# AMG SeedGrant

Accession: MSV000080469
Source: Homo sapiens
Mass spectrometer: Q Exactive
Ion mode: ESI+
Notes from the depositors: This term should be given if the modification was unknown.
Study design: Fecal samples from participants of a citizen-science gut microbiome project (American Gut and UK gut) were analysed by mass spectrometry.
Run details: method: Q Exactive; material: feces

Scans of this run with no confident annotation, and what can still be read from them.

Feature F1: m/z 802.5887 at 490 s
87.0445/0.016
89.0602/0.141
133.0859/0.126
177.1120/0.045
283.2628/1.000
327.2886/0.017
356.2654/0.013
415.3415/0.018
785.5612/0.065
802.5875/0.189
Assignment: Low-mass fragments fit 133.0859 C6H13O3+, 89.0602 C4H9O2+.

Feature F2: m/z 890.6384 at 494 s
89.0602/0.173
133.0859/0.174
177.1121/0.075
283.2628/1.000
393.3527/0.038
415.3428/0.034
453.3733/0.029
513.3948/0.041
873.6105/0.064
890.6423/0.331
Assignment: Low-mass fragments fit 133.0859 C6H13O3+, 89.0602 C4H9O2+. Commonly read as 133.0859 (polyethylene glycol unit), 89.0602 (polyethylene glycol unit), though other structures fit.

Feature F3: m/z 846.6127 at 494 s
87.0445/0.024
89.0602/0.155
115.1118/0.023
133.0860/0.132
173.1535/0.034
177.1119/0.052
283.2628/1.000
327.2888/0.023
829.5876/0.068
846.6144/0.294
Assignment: Low-mass fragments fit 133.0860 C6H13O3+, 89.0602 C4H9O2+. Commonly read as 89.0602 (polyethylene glycol unit), though other structures fit.

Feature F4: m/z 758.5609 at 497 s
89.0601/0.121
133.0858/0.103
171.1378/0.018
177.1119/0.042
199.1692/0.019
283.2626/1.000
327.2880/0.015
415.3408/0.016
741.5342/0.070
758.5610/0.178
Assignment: Low-mass fragments fit 133.0858 C6H13O3+, 89.0601 C4H9O2+.

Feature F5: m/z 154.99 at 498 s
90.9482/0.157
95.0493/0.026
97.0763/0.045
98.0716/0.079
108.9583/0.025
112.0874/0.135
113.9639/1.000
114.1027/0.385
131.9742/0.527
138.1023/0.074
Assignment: Likely inorganic or metal-containing ion. (p = 0.80)

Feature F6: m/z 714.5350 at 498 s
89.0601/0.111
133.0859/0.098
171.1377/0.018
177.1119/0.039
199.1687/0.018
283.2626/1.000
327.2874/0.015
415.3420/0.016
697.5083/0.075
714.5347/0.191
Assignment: Low-mass fragments fit 133.0859 C6H13O3+, 89.0601 C4H9O2+.

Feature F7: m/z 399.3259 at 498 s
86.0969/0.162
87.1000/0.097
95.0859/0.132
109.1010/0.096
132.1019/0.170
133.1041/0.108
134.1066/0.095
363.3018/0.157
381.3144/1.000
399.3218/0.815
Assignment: Low-mass fragments fit 132.1019 C6H14NO2+, 109.1010 C8H13+, 95.0859 C7H11+, 86.0969 C5H12N+. Commonly read as 86.0969 (leucine or isoleucine immonium), though other structures fit.

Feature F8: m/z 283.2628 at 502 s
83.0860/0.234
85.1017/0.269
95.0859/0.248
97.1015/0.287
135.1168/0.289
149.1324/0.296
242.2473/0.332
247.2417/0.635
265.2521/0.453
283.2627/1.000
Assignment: Low-mass fragments fit 97.1015 C7H13+, 95.0859 C7H11+, 85.1017 C6H13+, 83.0860 C6H11+.

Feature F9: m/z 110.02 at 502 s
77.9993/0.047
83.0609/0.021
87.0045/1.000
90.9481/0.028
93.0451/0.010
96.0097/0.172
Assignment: Likely magnesium adduct ion: MgC2H4N3O+. (p = 0.92)

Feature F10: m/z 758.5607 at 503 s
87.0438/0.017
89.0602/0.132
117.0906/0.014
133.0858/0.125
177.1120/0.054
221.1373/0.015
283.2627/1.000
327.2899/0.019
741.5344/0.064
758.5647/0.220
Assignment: Low-mass fragments fit 133.0858 C6H13O3+, 89.0602 C4H9O2+.

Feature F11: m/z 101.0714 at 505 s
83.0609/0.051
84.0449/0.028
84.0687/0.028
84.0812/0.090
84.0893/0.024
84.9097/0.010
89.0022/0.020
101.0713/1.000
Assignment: Low-mass fragments fit 84.0449 C4H6NO+, 83.0609 C4H7N2+. Commonly read as 84.0449 (glutamate or glutamine fragment), though other structures fit.

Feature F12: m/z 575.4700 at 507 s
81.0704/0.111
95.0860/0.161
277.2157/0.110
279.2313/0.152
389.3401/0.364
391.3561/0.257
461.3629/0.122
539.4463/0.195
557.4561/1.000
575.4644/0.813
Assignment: Low-mass fragments fit 95.0860 C7H11+, 81.0704 C6H9+.

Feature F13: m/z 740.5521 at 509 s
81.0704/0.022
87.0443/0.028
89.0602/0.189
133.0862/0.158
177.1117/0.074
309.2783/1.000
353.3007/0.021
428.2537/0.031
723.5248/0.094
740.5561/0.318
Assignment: Low-mass fragments fit 133.0862 C6H13O3+, 89.0602 C4H9O2+. Commonly read as 133.0862 (polyethylene glycol unit), 89.0602 (polyethylene glycol unit), though other structures fit.

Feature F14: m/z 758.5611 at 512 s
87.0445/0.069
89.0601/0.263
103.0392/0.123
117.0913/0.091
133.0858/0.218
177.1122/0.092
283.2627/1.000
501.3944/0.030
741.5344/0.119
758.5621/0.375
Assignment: Low-mass fragments fit 133.0858 C6H13O3+, 117.0913 C6H13O2+, 103.0392 C4H7O3+, 89.0601 C4H9O2+, 87.0445 C4H7O2+. Commonly read as 133.0858 (polyethylene glycol unit), 89.0601 (polyethylene glycol unit), though other structures fit.

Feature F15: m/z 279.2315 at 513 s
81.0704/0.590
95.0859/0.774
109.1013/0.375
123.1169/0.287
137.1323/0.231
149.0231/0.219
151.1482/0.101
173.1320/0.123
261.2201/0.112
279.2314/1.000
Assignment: Low-mass fragments fit 151.1482 C11H19+, 137.1323 C10H17+, 123.1169 C9H15+, 109.1013 C8H13+, 95.0859 C7H11+, 81.0704 C6H9+.

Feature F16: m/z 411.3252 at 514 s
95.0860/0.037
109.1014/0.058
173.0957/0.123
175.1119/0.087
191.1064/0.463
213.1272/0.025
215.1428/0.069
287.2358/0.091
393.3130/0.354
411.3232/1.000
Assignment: Low-mass fragments fit 109.1014 C8H13+, 95.0860 C7H11+.

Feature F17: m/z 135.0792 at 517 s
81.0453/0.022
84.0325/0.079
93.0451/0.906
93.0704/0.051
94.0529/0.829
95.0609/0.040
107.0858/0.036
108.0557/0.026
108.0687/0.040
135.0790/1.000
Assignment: Low-mass fragments fit 93.0704 C7H9+, 93.0451 C5H5N2+.

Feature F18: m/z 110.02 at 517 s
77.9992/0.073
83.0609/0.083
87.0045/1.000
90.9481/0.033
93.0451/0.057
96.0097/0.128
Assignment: Likely magnesium adduct ion: MgC2H4N3O+. (p = 0.92)

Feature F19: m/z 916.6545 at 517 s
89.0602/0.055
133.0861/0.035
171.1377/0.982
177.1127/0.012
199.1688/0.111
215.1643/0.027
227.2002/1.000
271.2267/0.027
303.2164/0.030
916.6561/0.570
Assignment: Low-mass fragments fit 171.1377 C10H19O2+, 89.0602 C4H9O2+.

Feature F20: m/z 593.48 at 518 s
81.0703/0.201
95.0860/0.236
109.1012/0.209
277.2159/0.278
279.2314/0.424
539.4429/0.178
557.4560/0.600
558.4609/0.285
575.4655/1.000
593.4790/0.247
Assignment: Low-mass fragments fit 109.1012 C8H13+, 95.0860 C7H11+, 81.0703 C6H9+.

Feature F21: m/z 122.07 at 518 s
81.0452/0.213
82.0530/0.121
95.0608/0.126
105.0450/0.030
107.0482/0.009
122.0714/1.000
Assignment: Low-mass fragments fit 105.0450 C6H5N2+, 95.0608 C5H7N2+, 81.0452 C4H5N2+.

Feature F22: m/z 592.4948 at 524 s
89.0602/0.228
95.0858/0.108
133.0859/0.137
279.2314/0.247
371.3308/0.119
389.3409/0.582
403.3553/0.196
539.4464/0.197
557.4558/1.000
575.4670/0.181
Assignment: Low-mass fragments fit 133.0859 C6H13O3+, 95.0858 C7H11+, 89.0602 C4H9O2+. Commonly read as 89.0602 (polyethylene glycol unit), though other structures fit.

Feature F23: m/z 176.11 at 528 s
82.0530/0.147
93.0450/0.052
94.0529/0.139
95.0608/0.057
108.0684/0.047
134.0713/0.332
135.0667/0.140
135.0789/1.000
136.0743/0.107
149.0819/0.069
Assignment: Not annotated.

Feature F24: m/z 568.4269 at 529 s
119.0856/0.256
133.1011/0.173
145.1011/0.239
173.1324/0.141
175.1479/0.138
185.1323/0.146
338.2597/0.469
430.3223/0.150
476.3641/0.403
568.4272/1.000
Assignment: Low-mass fragments fit 173.1324 C13H17+, 145.1011 C11H13+, 133.1011 C10H13+, 119.0856 C9H11+.

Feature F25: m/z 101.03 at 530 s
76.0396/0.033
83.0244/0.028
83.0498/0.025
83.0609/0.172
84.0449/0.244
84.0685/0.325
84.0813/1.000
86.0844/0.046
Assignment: No confident match or formula.

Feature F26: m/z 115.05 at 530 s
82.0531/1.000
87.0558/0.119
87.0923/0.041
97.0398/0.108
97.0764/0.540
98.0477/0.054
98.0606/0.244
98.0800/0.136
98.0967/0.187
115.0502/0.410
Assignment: Low-mass fragments fit 97.0398 C4H5N2O+, 87.0558 C3H7N2O+.

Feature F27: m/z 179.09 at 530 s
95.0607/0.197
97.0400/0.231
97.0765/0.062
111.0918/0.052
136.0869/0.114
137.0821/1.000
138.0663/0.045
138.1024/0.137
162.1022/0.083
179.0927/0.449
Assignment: Low-mass fragments fit 137.0821 C6H9N4+, 111.0918 C6H11N2+, 97.0765 C5H9N2+, 97.0400 C4H5N2O+, 95.0607 C5H7N2+.

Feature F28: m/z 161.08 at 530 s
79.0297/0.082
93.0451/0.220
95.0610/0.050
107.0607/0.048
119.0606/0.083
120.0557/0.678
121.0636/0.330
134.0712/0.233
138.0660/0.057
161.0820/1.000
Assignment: Low-mass fragments fit 107.0607 C6H7N2+, 95.0610 C5H7N2+, 93.0451 C5H5N2+, 79.0297 C4H3N2+.

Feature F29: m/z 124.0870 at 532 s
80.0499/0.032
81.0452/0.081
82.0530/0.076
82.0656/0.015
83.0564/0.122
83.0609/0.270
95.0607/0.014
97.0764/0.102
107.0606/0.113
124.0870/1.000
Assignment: Low-mass fragments fit 107.0606 C6H7N2+, 97.0764 C5H9N2+, 95.0607 C5H7N2+, 83.0609 C4H7N2+, 82.0656 C5H8N+, 81.0452 C4H5N2+, 80.0499 C5H6N+.

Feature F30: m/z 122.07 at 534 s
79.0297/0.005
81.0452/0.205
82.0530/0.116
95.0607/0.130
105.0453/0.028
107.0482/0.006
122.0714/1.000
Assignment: Low-mass fragments fit 105.0453 C6H5N2+, 95.0607 C5H7N2+, 81.0452 C4H5N2+.

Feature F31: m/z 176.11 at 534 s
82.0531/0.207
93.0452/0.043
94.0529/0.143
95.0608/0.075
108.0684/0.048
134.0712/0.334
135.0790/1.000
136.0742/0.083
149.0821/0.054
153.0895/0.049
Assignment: No confident match or formula.

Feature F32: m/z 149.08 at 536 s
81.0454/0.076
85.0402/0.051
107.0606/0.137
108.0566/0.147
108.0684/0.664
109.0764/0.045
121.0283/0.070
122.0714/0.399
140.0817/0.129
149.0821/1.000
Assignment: Unknown.

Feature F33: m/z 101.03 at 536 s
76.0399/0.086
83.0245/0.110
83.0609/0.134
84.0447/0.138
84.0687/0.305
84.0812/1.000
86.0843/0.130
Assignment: No annotation.

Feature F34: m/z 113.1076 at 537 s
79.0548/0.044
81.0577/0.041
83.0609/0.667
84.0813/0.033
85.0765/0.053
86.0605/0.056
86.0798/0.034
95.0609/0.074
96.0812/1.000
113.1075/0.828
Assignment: Low-mass fragments fit 96.0812 C6H10N+, 85.0765 C4H9N2+, 83.0609 C4H7N2+.
